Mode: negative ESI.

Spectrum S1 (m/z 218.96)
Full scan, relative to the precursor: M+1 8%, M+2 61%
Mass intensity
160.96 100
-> The ion is C8H5Cl2O3-. Likely class: Benzene and substituted derivatives. Confidence 0.96. It comes off at 49.5 min. Energy setting: 35.

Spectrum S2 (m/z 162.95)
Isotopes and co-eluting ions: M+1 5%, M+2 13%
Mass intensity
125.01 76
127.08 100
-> Likely inorganic or metal-containing ion. A better scan would help confirm this. Confidence 0.78. It comes off at 49.4 min. Energy setting: 35.

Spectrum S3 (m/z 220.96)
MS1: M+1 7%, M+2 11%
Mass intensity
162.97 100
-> Tentative composition C8H5Cl2O3-. The selected precursor is its M+2 isotope peak. It comes off at 49.4 min. Energy setting: 35.

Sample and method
Listed for the study as a whole: Jatropha curcas, blank sample
MS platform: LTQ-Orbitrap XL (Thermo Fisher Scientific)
Sample: isolate: KDRI2022_SE15_JC0002; dev stage: stage 2; tissue: fruit; organism: Jatropha curcas
Project: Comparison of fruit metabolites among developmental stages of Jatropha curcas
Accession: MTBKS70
